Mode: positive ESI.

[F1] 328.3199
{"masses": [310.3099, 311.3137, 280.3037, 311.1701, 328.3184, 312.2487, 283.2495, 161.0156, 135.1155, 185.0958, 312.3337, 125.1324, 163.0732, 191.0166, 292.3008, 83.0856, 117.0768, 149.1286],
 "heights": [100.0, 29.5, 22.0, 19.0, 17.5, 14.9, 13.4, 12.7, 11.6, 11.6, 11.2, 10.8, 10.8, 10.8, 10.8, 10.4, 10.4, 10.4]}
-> Mass differences fit H2O to 310.3099. Fragment formulas: 310.3099 C20H40NO+, 292.3008 C20H38N+, 125.1324 C9H17+, 83.0856 C6H11+. Ion formula probably C20H42NO2+. Eluted at 474 s.

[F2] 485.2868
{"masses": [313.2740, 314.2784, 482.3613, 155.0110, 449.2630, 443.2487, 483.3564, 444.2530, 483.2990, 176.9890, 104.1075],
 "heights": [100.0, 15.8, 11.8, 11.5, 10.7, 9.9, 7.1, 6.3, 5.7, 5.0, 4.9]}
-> A weak lead: LPG 16:0, C22H45O9P, [M+H]+. This scan alone may not settle the call. Eluted at 474 s.

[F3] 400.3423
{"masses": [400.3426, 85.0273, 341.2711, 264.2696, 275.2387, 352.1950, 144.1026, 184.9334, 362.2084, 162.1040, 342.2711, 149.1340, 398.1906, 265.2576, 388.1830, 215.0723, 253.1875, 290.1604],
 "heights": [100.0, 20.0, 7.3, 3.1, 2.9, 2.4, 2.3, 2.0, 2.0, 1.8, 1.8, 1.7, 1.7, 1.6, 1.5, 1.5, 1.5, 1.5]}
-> Ion formula C23H46NO4+; adduct and structure open. Eluted at 475 s.

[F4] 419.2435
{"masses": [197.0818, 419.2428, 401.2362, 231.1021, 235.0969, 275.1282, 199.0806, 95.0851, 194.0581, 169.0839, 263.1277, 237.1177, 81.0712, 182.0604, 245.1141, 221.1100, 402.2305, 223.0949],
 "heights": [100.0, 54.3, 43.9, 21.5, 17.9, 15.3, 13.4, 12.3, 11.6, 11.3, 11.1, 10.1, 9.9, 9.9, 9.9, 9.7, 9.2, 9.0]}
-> Ion formula C24H35O6+; adduct and structure open. This scan alone may not settle the call. Eluted at 479 s.

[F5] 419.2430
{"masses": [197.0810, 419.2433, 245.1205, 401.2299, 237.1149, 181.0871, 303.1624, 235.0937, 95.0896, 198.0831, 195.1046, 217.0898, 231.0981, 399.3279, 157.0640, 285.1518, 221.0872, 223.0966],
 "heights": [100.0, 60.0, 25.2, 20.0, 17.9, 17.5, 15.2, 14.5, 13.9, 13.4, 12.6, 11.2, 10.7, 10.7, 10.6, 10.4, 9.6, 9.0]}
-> Main product ions: 223.0966 C12H15O4+, 197.0810 C10H13O4+, 157.0640 C11H9O+. Ion formula probably C24H35O6+. Eluted at 480 s.

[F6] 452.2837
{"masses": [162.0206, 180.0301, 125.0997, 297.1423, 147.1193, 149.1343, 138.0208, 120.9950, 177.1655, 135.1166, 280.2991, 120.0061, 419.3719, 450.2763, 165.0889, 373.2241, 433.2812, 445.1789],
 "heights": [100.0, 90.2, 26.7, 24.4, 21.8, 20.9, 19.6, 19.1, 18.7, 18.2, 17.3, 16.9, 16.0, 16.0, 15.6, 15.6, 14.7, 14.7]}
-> Ion formula probably C25H42NO4S+. This scan alone may not settle the call. Eluted at 483 s.

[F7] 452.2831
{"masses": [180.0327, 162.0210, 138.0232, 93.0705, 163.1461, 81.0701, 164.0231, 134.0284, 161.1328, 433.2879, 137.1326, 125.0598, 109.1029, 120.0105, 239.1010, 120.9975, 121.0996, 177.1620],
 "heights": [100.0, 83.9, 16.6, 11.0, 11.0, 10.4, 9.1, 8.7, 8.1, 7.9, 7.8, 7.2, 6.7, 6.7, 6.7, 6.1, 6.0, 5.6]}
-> Ion formula probably C25H42NO4S+. This scan alone may not settle the call. Eluted at 484 s.
Structure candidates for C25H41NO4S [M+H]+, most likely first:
CC(=O)NC(CS(=O)CC=C(C)CCC=C(C)CCC=C(C)CCC=C(C)C)C(=O)O (0.23)
none of these (0.77)

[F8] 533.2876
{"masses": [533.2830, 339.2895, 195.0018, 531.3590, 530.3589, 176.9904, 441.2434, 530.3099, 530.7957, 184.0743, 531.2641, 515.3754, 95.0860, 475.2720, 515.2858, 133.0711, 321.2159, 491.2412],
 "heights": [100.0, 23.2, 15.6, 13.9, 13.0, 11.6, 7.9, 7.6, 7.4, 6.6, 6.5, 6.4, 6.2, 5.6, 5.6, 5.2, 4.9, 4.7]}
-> Mass differences fit C3H6 to 491.2412. Low-mass fragments fit 95.0860 C7H11+. No formula scored well. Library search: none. Eluted at 484 s.

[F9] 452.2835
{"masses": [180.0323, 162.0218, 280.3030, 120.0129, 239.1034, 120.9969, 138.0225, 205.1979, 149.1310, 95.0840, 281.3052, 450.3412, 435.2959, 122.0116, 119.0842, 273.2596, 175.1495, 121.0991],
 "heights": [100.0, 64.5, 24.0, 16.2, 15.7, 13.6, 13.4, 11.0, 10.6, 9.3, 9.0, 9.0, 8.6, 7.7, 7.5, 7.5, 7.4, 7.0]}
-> Ion formula probably C25H42NO4S+. This scan alone may not settle the call. Eluted at 485 s.
Structure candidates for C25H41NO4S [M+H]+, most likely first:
CC(=O)NC(CS(=O)CC=C(C)CCC=C(C)CCC=C(C)CCC=C(C)C)C(=O)O (0.20)
none of these (0.80)

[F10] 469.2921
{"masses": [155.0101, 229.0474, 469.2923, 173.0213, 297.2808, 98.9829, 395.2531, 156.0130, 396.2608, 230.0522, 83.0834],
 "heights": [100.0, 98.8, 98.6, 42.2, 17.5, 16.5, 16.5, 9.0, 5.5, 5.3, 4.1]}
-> A weak lead: LPG O-16:1, C22H45O8P, [M+H]+. This scan alone may not settle the call. Eluted at 486 s.

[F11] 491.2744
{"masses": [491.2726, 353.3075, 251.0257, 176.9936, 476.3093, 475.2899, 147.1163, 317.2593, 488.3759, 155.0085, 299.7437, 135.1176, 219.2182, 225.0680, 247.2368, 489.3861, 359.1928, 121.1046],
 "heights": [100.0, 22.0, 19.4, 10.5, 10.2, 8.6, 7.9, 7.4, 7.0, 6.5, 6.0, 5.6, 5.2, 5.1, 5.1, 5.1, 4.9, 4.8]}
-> Ion formula C22H45NaO8P+; adduct and structure open. This scan alone may not settle the call. Eluted at 487 s.

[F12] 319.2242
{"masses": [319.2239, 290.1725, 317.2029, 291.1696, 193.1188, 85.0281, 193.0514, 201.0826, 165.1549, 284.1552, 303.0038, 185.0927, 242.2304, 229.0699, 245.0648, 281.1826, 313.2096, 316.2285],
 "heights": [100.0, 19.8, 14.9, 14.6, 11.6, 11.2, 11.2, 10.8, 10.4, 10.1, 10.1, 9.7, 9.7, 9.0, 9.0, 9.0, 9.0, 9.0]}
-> Ion formula C18H32NaO3+; adduct and structure open. Another ion of the same compound would help confirm this. Eluted at 488 s.

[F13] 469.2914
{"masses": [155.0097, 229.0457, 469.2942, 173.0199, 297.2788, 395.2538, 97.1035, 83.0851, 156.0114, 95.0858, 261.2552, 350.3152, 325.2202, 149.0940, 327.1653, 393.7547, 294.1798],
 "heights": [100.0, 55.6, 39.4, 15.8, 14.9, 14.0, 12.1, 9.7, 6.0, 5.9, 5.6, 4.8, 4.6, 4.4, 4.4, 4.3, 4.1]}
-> A weak lead: LPG O-16:1, C22H45O8P, [M+H]+. This scan alone may not settle the call. Eluted at 490 s.

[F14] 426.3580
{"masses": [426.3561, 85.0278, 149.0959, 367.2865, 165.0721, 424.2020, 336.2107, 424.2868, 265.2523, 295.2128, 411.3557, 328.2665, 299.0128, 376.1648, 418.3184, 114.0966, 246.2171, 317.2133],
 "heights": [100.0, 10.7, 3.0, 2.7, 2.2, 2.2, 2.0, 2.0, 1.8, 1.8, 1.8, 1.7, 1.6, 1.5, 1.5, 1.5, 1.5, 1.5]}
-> Ion formula C25H48NO4+; adduct and structure open. This scan alone may not settle the call. Eluted at 491 s.

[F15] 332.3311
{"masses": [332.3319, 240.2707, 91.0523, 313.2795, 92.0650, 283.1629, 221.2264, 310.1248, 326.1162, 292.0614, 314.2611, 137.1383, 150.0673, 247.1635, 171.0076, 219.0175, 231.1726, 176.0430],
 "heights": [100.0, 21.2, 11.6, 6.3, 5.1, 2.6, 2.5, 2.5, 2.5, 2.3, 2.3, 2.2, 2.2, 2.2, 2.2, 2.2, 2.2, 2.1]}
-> Ion formula C23H42N+; adduct and structure open. Eluted at 491 s.

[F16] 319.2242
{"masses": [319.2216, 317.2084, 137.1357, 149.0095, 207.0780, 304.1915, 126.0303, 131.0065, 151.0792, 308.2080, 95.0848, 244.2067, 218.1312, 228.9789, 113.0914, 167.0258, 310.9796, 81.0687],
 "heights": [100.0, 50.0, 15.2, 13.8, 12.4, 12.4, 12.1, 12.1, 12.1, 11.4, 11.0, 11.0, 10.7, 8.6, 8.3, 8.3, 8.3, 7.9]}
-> No formula scored well. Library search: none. Eluted at 491 s.

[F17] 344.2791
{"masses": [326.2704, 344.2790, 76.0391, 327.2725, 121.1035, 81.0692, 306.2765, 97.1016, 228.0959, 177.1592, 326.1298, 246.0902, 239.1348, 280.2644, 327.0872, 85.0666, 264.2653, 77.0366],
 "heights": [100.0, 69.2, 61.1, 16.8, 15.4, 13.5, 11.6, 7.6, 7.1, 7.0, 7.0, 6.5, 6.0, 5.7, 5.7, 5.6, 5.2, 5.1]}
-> Ion formula C19H38NO4+; adduct and structure open. Eluted at 492 s.

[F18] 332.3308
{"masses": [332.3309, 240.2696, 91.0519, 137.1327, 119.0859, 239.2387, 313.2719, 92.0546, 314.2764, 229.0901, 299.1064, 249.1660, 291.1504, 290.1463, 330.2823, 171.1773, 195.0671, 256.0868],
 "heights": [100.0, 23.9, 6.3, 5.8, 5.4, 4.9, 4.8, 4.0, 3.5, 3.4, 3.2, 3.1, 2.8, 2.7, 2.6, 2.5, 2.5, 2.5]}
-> Main product ions: 137.1327 C10H17+, 119.0859 C9H11+. Ion formula C23H42N+; adduct and structure open. Eluted at 492 s.

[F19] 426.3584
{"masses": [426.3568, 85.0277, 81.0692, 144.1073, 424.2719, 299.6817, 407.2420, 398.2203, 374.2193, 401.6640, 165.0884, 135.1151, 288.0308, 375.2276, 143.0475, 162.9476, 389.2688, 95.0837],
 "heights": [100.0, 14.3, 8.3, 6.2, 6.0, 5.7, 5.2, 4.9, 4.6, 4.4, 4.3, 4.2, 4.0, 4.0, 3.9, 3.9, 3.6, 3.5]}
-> Ion formula C25H48NO4+; adduct and structure open. This scan alone may not settle the call. Eluted at 492 s.

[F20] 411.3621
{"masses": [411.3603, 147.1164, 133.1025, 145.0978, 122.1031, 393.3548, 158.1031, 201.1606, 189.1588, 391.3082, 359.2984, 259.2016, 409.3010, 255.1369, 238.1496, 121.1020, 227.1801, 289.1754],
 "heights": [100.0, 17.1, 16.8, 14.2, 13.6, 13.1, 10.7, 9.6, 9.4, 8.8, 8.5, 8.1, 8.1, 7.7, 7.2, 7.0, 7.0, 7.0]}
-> Peaks explained: 147.1164 C11H15+, 121.1020 C9H13+. Ion formula probably C29H47O+. Eluted at 492 s.

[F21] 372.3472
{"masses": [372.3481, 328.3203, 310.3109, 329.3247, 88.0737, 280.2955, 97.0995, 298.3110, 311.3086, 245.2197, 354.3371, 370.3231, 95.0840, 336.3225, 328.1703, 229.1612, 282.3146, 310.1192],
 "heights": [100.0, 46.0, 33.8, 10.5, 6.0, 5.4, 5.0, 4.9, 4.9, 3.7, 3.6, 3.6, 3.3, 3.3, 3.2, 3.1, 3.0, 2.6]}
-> Ion formula C22H46NO3+; adduct and structure open. This scan alone may not settle the call. Eluted at 493 s.

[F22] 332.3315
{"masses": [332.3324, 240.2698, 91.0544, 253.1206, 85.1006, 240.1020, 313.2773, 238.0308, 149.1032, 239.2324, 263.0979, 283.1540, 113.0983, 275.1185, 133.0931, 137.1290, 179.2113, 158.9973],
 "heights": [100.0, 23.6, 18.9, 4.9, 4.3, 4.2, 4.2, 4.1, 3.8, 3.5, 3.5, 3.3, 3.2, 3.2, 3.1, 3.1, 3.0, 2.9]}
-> Ion formula probably C23H42N+. Eluted at 493 s.

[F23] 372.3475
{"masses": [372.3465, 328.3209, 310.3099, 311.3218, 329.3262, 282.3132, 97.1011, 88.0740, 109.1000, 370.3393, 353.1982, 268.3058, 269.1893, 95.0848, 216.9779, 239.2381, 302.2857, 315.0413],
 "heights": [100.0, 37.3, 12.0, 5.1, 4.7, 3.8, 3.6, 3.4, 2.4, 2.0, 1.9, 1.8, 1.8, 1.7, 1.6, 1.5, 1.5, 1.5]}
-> Likely formula C22H45NO3 ([M+H]+, ion C22H46NO3+). Eluted at 494 s.

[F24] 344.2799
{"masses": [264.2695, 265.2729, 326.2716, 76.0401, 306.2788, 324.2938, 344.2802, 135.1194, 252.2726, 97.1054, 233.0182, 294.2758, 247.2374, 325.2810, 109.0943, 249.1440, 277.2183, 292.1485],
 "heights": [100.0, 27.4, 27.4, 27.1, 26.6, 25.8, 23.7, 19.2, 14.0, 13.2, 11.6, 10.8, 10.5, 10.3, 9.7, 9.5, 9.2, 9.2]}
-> Ion formula C19H38NO4+; adduct and structure open. Eluted at 494 s.

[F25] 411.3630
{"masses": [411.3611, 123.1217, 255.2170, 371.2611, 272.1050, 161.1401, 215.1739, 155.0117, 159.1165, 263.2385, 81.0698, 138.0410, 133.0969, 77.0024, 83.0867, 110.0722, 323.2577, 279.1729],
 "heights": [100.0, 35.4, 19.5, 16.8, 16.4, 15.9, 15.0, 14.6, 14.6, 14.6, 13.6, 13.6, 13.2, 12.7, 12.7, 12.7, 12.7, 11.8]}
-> Ion formula probably C29H47O+. This scan alone may not settle the call. Much of the strong signal is not assigned to this ion. Eluted at 494 s.

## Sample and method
Source: Mus musculus
Instrument: maXis
Strain: FVB
Time: 4 months
Antibiotics: none
Genotype: Cd8a knockout
Health: FVB NASH driven HCC, CD8ko
Material: feces
Treatment: high-fat diet
Extract: ethanol-water (9:1)
Method: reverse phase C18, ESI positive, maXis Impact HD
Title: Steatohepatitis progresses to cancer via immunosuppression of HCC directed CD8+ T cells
